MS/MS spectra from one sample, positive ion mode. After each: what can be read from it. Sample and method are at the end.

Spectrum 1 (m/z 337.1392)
337.1396 100 C16H21N2O6+ precursor
319.1296 28 C16H19N2O5+ (loss of H2O)
319.0949 13
217.0885 13
291.1347 12 C15H19N2O4+ (loss of CH2O2)
217.0755 8 C15H9N2+ (loss of CH12O6)
319.1648 6
320.1111 6
305.1140 4 C15H17N2O5+ (loss of CH4O)
273.1236 4 C15H17N2O3+ (loss of CH2O2 + H2O)
291.0971 4 C14H15N2O5+ (loss of C2H6O)
301.1187 4 C16H17N2O4+ (loss of 2 H2O)
305.1501 4
259.1083 3 C14H15N2O3+ (loss of C2H6O3)
287.1390 3
231.1015 3 C14H15O3+ (loss of C2H6N2O3)
234.1125 3 C13H16NO3+ (loss of C3H5NO3)
322.1529 3
293.1484 3
277.1190 3 C14H17N2O4+ (loss of C2H4O2)
255.1018 3
249.1236 3 C13H17N2O3+ (loss of C3H4O3)
Interpretation: Likely formula C16H20N2O6 ([M+H]+, ion C16H21N2O6+). It comes off at 2.7 min.

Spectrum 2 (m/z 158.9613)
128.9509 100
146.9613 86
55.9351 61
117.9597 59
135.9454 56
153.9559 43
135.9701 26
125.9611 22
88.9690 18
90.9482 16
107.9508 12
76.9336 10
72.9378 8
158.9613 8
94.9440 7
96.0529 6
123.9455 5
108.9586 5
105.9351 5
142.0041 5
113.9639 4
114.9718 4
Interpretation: Reads as inorganic or metal-containing ion. It comes off at 2.6 min.

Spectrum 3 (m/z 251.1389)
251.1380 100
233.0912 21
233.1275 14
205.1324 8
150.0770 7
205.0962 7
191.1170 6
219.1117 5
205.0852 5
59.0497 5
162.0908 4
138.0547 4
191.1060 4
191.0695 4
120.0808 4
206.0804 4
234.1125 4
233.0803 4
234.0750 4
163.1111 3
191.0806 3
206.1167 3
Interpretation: Best ion formula, uncertain: C13H19N2O3+. It comes off at 2.7 min.

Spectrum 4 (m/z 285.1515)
285.1513 100 C15H25O3S+ precursor
119.0857 10 C9H11+ (loss of C6H14O3S)
225.1306 9 C13H21OS+ (loss of C2H4O2)
220.8878 6
61.0113 6 C2H5S+
267.0984 6
239.1031 5
267.1347 5
93.0702 4 C7H9+ (loss of C8H16O3S)
220.9040 4
220.9153 3
177.1275 3 C12H17O+ (loss of C3H8O2S)
195.1379 3 C12H19O2+ (loss of C3H6OS)
220.9255 3
91.0547 3 C7H7+ (loss of C8H18O3S)
244.0004 3
107.0859 3 C8H11+ (loss of C7H14O3S)
121.0651 3 C8H9O+ (loss of C7H16O2S)
97.0651 3 C6H9O+ (loss of C9H16O2S)
121.1013 3 C9H13+ (loss of C6H12O3S)
225.0887 3
105.0699 3 C8H9+ (loss of C7H16O3S)
Interpretation: Best ion formula, uncertain: C15H25O3S+. This scan alone may not settle the call. It comes off at 2.6 min.

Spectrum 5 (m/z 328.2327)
283.1750 100 C12H27O7+ (loss of C2H7N)
89.0602 47 C4H9O2+
133.0860 37 C6H13O3+ (loss of C8H21NO4)
328.2290 22
177.1120 16 C8H17O4+ (loss of C6H17NO3)
310.1288 13
220.8915 12
310.0921 8
310.1646 6
292.1183 6
242.1174 6
220.9196 5
220.9300 5
310.2004 5
282.0970 5
220.9080 5
264.0866 4
195.1224 4 C8H19O5+ (loss of C6H15NO2)
292.0809 4
282.1329 4
264.1223 4
70.0658 3
Interpretation: Likely formula C14H30O7 ([M+NH4]+, ion C14H34NO7+). Class: Organooxygen compounds. This scan alone may not settle the call. It comes off at 2.7 min.

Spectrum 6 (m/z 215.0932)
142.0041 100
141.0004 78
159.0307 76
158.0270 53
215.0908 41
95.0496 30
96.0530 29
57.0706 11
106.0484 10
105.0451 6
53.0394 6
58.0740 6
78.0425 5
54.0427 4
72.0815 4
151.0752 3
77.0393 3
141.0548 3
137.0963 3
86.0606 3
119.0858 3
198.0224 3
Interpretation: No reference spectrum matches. No formula scored well. Precursor loses C4H8 to 159.0307. Small ions: 105.0451 C6H5N2+, 95.0496 C6H7O+. It comes off at 2.6 min.

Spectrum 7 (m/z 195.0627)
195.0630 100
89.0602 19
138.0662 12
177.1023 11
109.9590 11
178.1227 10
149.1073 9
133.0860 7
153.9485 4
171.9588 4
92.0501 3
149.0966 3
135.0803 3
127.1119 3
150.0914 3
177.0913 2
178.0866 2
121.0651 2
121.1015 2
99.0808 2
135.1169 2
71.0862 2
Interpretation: Likely formula C8H12O4 ([M+Na]+, ion C8H12NaO4+). It comes off at 2.6 min.

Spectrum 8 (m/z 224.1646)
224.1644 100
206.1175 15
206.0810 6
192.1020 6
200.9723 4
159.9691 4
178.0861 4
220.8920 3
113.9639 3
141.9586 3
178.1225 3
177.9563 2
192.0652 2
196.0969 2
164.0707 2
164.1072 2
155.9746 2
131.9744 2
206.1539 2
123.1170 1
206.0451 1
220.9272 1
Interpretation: Best ion formula, uncertain: C13H22NO2+. This scan alone may not settle the call. It comes off at 2.6 min.

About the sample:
Source given for the study: environmental samples
Preparation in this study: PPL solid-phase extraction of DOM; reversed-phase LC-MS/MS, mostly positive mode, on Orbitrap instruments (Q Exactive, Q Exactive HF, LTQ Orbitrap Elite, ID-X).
Method: laboratory 8
Material: algae extract 45% in marine DOM
Extract: PPL solid-phase extraction
Title: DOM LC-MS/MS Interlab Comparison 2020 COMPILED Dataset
